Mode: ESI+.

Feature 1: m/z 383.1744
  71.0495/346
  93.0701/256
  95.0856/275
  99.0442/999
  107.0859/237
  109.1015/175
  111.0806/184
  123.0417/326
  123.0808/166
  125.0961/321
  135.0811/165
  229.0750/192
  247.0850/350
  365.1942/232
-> Low-mass fragments fit 135.0811 C9H11O+, 125.0961 C8H13O+, 123.0808 C8H11O+, 111.0806 C7H11O+, 109.1015 C8H13+, 107.0859 C8H11+, 99.0442 C5H7O2+, 95.0856 C7H11+, 93.0701 C7H9+, 71.0495 C4H7O+. Candidate ion formulas, none certain: C17H27N4O4S+ (score 0.10, explains 89%). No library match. RT = 239 s

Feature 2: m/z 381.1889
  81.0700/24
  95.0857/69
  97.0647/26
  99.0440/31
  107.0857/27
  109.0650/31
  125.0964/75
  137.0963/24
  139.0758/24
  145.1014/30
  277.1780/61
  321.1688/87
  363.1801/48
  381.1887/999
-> Mass differences fit H2O to 363.1801, C2H4O2 to 321.1688. Candidate ion formulas, none certain: C20H29O7+ (score 0.71, explains 85%). Top candidate: [M+H]+ of C20H28O7. Assuming C20H29O7+: peaks explained: 363.1801 C20H27O6+, 321.1688 C18H25O5+, 145.1014 C11H13+, 139.0758 C8H11O2+, 137.0963 C9H13O+, 125.0964 C8H13O+, 109.0650 C7H9O+, 107.0857 C8H11+, 99.0440 C5H7O2+, 97.0647 C6H9O+, 95.0857 C7H11+, 81.0700 C6H9+. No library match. RT = 240 s

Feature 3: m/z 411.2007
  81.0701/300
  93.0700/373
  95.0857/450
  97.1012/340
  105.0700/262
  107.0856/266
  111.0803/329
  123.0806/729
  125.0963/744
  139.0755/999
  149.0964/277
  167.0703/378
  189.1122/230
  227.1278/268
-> Candidate ion formulas, none certain: C21H31O8+ (score 0.83, explains 100%). Top candidate: [M+H]+ of C21H30O8. Assuming C21H31O8+: assigned ions: 227.1278 C12H19O4+, 189.1122 C9H17O4+, 167.0703 C9H11O3+, 149.0964 C10H13O+, 139.0755 C8H11O2+, 125.0963 C8H13O+, 123.0806 C8H11O+, 111.0803 C7H11O+, 107.0856 C8H11+, 105.0700 C8H9+, 97.1012 C7H13+, 95.0857 C7H11+, 93.0700 C7H9+, 81.0701 C6H9+. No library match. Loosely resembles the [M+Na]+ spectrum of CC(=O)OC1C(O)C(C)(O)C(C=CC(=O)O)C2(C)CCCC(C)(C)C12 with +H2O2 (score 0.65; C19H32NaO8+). RT = 240 s

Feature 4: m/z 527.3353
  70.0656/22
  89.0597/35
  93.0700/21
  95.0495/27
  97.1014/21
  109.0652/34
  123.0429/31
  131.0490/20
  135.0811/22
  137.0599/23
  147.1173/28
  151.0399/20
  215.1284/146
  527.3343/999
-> Low-mass fragments fit 147.1173 C11H15+, 135.0811 C9H11O+, 109.0652 C7H9O+, 97.1014 C7H13+, 95.0495 C6H7O+, 93.0700 C7H9+, 89.0597 C4H9O2+, 70.0656 C4H8N+. Formula: undetermined. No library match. RT = 240 s

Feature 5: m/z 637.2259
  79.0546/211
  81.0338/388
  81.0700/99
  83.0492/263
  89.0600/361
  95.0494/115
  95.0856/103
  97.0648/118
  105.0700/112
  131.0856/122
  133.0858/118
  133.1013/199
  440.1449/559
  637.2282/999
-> Low-mass fragments fit 133.1013 C10H13+, 131.0856 C10H11+, 105.0700 C8H9+, 97.0648 C6H9O+, 95.0856 C7H11+, 95.0494 C6H7O+, 89.0600 C4H9O2+, 83.0492 C5H7O+, 81.0700 C6H9+, 81.0338 C5H5O+, 79.0546 C6H7+. Formula: undetermined. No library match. RT = 241 s

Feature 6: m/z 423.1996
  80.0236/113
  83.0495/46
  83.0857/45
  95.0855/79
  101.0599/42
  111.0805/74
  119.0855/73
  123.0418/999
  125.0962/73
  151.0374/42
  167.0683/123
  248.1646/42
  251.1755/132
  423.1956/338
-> Ion formula probably C20H32NaO8+. Another ion of the same compound would help confirm this. RT = 242 s.
Peak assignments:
83.0495 = C5H7O+
83.0857 = C6H11+
95.0855 = C7H11+
101.0599 = C5H9O2+
111.0805 = C7H11O+
119.0855 = C9H11+
123.0418 = C5H8NaO2+
125.0962 = C8H13O+
151.0374 = C6H8NaO3+
167.0683 = C7H12NaO3+
423.1956 = precursor

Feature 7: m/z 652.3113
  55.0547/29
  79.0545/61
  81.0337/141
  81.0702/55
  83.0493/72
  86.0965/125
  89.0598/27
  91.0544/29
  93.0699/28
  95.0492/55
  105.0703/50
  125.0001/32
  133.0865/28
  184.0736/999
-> Low-mass fragments fit 95.0492 C6H7O+, 86.0965 C5H12N+, 83.0493 C5H7O+, 81.0702 C6H9+, 81.0337 C5H5O+, 79.0545 C6H7+. Candidate ion formulas, none certain: C36H46NO10+ (score 0.48, explains 96%). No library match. RT = 243 s

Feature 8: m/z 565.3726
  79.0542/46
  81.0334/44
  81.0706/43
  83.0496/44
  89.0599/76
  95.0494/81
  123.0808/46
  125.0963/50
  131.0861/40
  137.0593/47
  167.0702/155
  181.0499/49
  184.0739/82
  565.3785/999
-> Candidate ion formulas, none certain: C32H53O8+ (score 0.82, explains 92%). Assuming C32H53O8+: fragment formulas: 181.0499 C9H9O4+, 167.0702 C9H11O3+, 137.0593 C8H9O2+, 131.0861 C10H11+, 125.0963 C8H13O+, 123.0808 C8H11O+, 95.0494 C6H7O+, 83.0496 C5H7O+, 81.0706 C6H9+, 81.0334 C5H5O+, 79.0542 C6H7+. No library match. RT = 243 s

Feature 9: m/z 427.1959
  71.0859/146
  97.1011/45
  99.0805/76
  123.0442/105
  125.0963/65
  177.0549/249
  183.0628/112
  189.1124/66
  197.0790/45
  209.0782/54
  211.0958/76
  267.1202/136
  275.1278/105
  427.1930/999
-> Ion formula probably C19H32NaO9+. A better scan would help confirm this. RT = 243 s.
Peak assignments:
71.0859 = C5H11+
97.1011 = C7H13+
99.0805 = C6H11O+
123.0442 = C7H7O2+
125.0963 = C8H13O+
177.0549 = C10H9O3+
183.0628 = C7H12NaO4+
189.1124 = C9H17O4+
197.0790 = C8H14NaO4+
209.0782 = C9H14NaO4+
211.0958 = C11H15O4+
267.1202 = C12H20NaO5+
275.1278 = C16H19O4+
427.1930 = precursor

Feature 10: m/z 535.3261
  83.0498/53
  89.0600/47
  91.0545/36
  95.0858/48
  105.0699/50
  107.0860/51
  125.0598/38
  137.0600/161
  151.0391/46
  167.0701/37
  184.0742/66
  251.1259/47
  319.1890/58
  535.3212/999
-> Low-mass fragments fit 125.0598 C7H9O2+, 107.0860 C8H11+, 105.0699 C8H9+, 95.0858 C7H11+, 91.0545 C7H7+, 89.0600 C4H9O2+, 83.0498 C5H7O+. Formula: undetermined. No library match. RT = 244 s

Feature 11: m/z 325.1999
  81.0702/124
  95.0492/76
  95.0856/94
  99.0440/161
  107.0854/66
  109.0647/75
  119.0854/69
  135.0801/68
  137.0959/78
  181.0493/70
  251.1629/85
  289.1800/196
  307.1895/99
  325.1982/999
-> Mass differences fit H2O to 307.1895, 2 H2O to 289.1800. Candidate ion formulas, none certain: C18H29O5+ (score 0.78, explains 86%). Assuming C18H29O5+: fragments: 307.1895 C18H27O4+, 289.1800 C18H25O3+, 181.0493 C9H9O4+, 137.0959 C9H13O+, 135.0801 C9H11O+, 119.0854 C9H11+, 109.0647 C7H9O+, 107.0854 C8H11+, 99.0440 C5H7O2+, 95.0856 C7H11+, 95.0492 C6H7O+, 81.0702 C6H9+. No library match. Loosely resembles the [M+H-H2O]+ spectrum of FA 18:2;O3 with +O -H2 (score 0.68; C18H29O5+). RT = 244 s

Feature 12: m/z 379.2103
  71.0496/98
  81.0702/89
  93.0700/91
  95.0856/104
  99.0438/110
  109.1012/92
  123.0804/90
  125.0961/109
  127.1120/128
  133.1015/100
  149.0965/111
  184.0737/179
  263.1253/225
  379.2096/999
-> Low-mass fragments fit 149.0965 C10H13O+, 133.1015 C10H13+, 127.1120 C8H15O+, 125.0961 C8H13O+, 123.0804 C8H11O+, 109.1012 C8H13+, 95.0856 C7H11+, 93.0700 C7H9+, 81.0702 C6H9+, 71.0496 C4H7O+. Formula: undetermined. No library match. RT = 245 s

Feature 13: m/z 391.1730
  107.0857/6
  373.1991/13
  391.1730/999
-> Ion formula probably C19H28NaO7+. A better scan would help confirm this. RT = 245 s

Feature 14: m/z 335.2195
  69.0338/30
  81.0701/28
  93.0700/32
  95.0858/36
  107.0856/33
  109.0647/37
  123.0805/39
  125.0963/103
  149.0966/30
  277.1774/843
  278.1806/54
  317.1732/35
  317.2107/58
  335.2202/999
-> Ion C18H32NaO4+, likely [M+Na]+ of C18H32O4; structure open. A better scan would help confirm this. RT = 245 s.
Peak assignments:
95.0858 = C7H11+
109.0647 = C7H9O+
123.0805 = C8H11O+
125.0963 = C8H13O+
277.1774 = C15H26NaO3+
335.2202 = precursor

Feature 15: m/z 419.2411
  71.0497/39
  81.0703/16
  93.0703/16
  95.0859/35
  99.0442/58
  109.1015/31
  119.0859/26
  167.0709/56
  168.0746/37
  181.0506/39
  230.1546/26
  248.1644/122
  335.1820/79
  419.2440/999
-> Ion formula probably C24H35O6+. A better scan would help confirm this. RT = 246 s.
Peak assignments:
71.0497 = C4H7O+
81.0703 = C6H9+
93.0703 = C7H9+
95.0859 = C7H11+
99.0442 = C5H7O2+
109.1015 = C8H13+
119.0859 = C9H11+
167.0709 = C9H11O3+
181.0506 = C9H9O4+
419.2440 = precursor

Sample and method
Instrument: Q Exactive
Run type: blank
Method: C18 RP-UHPLC Q Exactive positive
Dataset: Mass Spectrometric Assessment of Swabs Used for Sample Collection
Keywords: Swab, metabolomics, GNPS, feces
